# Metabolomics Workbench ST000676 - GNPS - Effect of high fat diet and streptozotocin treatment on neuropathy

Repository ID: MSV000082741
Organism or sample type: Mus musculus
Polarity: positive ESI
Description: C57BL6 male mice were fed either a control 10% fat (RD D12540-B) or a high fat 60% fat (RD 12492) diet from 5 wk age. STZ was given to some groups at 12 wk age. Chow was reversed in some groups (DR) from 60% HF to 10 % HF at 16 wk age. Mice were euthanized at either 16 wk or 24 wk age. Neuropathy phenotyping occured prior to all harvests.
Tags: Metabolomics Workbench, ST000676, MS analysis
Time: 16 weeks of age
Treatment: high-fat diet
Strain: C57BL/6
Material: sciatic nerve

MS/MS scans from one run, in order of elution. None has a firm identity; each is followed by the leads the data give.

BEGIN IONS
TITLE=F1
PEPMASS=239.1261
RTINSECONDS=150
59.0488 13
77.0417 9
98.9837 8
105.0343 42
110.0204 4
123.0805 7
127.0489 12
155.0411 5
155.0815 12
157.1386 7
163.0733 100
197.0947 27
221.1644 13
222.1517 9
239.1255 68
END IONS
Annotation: Best ion formula, uncertain: C13H19O4+. This scan alone may not settle the call.

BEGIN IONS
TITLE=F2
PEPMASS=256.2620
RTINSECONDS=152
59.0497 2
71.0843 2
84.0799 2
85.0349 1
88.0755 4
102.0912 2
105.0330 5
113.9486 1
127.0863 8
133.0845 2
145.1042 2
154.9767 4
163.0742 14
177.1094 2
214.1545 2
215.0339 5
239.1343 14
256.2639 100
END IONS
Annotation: Fragments with one fitting formula: 88.0755 C4H10NO+, 84.0799 C5H10N+, 71.0843 C5H11+. Formula: undetermined. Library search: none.

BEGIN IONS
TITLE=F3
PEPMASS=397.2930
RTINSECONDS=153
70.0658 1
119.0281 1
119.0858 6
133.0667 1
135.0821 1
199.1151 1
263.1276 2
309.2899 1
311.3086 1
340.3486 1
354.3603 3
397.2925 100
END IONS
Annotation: Fragments with one fitting formula: 119.0858 C9H11+, 70.0658 C4H8N+. Formula: undetermined. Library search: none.

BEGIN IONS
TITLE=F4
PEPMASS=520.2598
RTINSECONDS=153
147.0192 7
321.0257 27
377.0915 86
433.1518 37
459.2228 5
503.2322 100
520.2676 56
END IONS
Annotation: Losses from the precursor: NH3 to 503.2322. Formula: undetermined. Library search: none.

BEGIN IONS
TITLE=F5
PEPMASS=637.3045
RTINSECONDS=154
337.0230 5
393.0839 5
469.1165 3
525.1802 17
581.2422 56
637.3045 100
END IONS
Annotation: Best ion formula, uncertain: C33H51O8P2+. Another ion of the same compound would help confirm this. Confidence 0.76.
Peak formulas, by exact mass: 337.0230 C11H15O8P2+; 393.0839 C15H23O8P2+; 469.1165 C21H27O8P2+; 525.1802 C25H35O8P2+; 581.2422 C29H43O8P2+ (C4H8 lost); 637.3045 C33H51O8P2+ (precursor)

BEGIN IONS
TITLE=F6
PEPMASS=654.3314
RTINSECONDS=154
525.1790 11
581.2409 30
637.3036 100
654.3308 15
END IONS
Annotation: Tentatively CC(C)(C)c1ccc(OP2(=O)OCC3(CO2)COP(=O)(Oc2ccc(C(C)(C)C)cc2C(C)(C)C)OC3)c(C(C)(C)C)c1 (C33H50O8P2, [M+NH4]+). Confidence 0.63.
Peak formulas, by exact mass: 525.1790 C25H35O8P2+; 581.2409 C29H43O8P2+ (C4H11N lost); 637.3036 C33H51O8P2+ (NH3 lost); 654.3308 C33H54NO8P2+ (precursor)
Possible structures for C33H50O8P2 [M+NH4]+ (probability): CC(C)(C)c1ccc(OP2(=O)OCC3(CO2)COP(=O)(Oc2ccc(C(C)(C)C)cc2C(C)(C)C)OC3)c(C(C)(C)C)c1, p=0.63; something else, p=0.37

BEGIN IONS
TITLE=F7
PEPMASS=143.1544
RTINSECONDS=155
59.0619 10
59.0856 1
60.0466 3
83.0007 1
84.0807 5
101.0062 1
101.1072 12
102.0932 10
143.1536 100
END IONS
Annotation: C8H19N2+; most likely C8H18N2 as [M+H]+. No structure assigned.

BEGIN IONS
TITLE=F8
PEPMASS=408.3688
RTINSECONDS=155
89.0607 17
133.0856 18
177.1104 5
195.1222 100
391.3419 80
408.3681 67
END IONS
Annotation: Tentatively 2-[2-[2-(2-tetradecoxyethoxy)ethoxy]ethoxy]ethanol, CCCCCCCCCCCCCCOCCOCCOCCOCCO or a related isomer (C22H46O5, [M+NH4]+). Confidence 0.51.
Peak formulas, by exact mass: 195.1222 C8H19O5+; 391.3419 C22H47O5+ (NH3 lost); 408.3681 C22H50NO5+ (precursor)
Possible structures for C22H46O5 [M+NH4]+ (probability): 2-[2-[2-(2-tetradecoxyethoxy)ethoxy]ethoxy]ethanol, CCCCCCCCCCCCCCOCCOCCOCCOCCO, p=0.51; something else, p=0.49

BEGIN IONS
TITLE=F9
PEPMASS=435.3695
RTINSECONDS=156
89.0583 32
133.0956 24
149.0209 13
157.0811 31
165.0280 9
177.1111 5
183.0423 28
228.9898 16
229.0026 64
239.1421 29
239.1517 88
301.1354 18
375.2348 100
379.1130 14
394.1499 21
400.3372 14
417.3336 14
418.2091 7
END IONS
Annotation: Best ion formula, uncertain: C24H51O6+. This scan alone may not settle the call.

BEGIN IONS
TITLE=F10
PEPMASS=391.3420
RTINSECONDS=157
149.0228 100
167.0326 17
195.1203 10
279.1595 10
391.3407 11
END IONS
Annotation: Ion formula C22H47O5+; adduct and structure open. Another ion of the same compound would help confirm this.

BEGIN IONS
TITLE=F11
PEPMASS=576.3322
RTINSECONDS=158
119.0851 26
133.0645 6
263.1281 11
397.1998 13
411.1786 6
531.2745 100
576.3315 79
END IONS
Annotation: Losses from the precursor: C2H7N to 531.2745. Fragments with one fitting formula: 119.0851 C9H11+. Tentative formulas, best first: C35H46NO6+ (96% of fragment height). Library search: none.

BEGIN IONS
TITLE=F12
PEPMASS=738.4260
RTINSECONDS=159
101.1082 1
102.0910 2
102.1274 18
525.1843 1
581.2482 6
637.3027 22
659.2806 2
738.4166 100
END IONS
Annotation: Fragments with one fitting formula: 102.1274 C6H16N+, 101.1082 C5H13N2+. Formula: undetermined. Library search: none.

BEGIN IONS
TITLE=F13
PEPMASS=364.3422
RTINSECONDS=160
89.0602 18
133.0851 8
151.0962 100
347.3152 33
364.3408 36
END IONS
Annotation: Likely 2-[2-(2-tetradecoxyethoxy)ethoxy]ethanol, CCCCCCCCCCCCCCOCCOCCOCCO or a close isomer (C20H42O4, [M+NH4]+). Class: Organooxygen compounds. Confidence 0.72.
Peak formulas, by exact mass: 151.0962 C6H15O4+; 347.3152 C20H43O4+ (NH3 lost); 364.3408 C20H46NO4+ (precursor)
Possible structures for C20H42O4 [M+NH4]+ (probability): 2-[2-(2-tetradecoxyethoxy)ethoxy]ethanol, CCCCCCCCCCCCCCOCCOCCOCCO, p=0.72; something else, p=0.28

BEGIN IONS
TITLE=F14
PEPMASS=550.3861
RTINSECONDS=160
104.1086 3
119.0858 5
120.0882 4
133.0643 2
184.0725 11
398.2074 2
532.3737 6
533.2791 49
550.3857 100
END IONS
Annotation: Ion formula C28H57NO7P+; adduct and structure open.

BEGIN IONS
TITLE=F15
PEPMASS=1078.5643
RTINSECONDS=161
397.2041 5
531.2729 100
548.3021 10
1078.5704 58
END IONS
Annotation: Best ion formula, uncertain: C66H80NO12+. Another ion of the same compound would help confirm this. Some main peaks are unassigned, so the spectrum may be mixed.

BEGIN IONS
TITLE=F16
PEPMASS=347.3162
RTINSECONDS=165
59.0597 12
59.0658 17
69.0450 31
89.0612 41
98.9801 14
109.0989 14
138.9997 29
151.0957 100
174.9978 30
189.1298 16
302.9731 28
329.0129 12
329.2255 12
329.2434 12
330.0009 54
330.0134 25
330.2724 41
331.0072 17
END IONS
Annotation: Ion formula C20H43O4+; adduct and structure open. This scan alone may not settle the call.

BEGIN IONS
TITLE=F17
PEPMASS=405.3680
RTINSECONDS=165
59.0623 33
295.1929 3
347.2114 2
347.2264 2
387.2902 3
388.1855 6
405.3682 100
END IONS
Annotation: Best ion formula, uncertain: C22H49N2O4+. Another ion of the same compound would help confirm this.

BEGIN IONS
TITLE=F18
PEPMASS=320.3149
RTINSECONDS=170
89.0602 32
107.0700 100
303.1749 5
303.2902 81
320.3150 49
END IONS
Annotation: Tentatively 2-(2-tetradecoxyethoxy)ethanol, CCCCCCCCCCCCCCOCCOCCO or a related isomer (C18H38O3, [M+NH4]+). Confidence 0.62.
Peak formulas, by exact mass: 107.0700 C4H11O3+; 303.2902 C18H39O3+ (NH3 lost); 320.3150 C18H42NO3+ (precursor)
Possible structures for C18H38O3 [M+NH4]+ (probability): 2-(2-tetradecoxyethoxy)ethanol, CCCCCCCCCCCCCCOCCOCCO, p=0.62; something else, p=0.38

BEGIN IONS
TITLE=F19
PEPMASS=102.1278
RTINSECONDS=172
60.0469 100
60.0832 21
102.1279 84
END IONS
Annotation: Best ion formula, uncertain: C6H16N+.

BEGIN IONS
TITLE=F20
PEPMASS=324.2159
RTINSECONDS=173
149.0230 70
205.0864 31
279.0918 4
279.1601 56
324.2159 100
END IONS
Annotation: Ion formula C18H30NO4+; adduct and structure open. This scan alone may not settle the call. Confidence 0.96.
Peak formulas, by exact mass: 149.0230 C8H5O3+; 279.1601 C16H23O4+ (C2H7N lost); 324.2159 C18H30NO4+ (precursor)

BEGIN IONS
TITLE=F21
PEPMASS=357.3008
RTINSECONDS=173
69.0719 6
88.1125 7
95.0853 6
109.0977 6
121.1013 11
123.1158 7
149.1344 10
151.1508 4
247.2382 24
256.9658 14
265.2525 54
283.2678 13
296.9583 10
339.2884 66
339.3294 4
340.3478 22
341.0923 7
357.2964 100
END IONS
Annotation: Fragments with one fitting formula: 121.1013 C9H13+, 95.0853 C7H11+, 88.1125 C5H14N+. Formula: undetermined. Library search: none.

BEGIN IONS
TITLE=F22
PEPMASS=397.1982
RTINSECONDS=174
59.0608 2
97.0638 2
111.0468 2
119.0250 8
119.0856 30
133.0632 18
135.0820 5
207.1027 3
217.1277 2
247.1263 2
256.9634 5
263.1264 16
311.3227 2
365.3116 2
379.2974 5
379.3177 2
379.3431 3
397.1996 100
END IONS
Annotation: Best ion formula, uncertain: C22H30NaO5+. Confidence 0.52.
Peak formulas, by exact mass: 97.0638 C6H9O+; 119.0856 C9H11+; 133.0632 C7H10NaO+; 207.1027 C12H15O3+; 397.1996 C22H30NaO5+ (precursor)

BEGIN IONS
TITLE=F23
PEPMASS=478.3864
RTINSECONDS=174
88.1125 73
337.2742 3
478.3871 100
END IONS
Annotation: Ion formula C29H52NO4+; adduct and structure open. This scan alone may not settle the call. Confidence 0.95.
Peak formulas, by exact mass: 88.1125 C5H14N+; 337.2742 C21H37O3+; 478.3871 C29H52NO4+ (precursor)

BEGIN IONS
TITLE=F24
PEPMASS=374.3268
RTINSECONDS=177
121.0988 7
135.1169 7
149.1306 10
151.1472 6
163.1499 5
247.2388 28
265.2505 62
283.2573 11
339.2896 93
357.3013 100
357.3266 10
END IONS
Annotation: Losses from the precursor: NH3 to 357.3013, H2O + NH3 to 339.2896. Tentative formulas, best first: C21H44NO4+ (53% of fragment height). Top candidate: [M+NH4]+ of C21H40O4. Under C21H44NO4+: assigned ions: 357.3013 C21H41O4+, 339.2896 C21H39O3+, 265.2505 C18H33O+, 151.1472 C11H19+, 135.1169 C10H15+. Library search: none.

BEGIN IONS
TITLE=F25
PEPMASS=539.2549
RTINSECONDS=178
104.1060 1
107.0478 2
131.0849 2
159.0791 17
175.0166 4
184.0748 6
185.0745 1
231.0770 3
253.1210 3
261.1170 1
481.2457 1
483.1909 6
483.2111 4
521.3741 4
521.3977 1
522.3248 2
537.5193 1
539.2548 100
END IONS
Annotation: Losses from the precursor: C4H8 to 483.1909. Fragments with one fitting formula: 131.0849 C10H11+, 104.1060 C5H14NO+. Formula: undetermined. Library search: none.
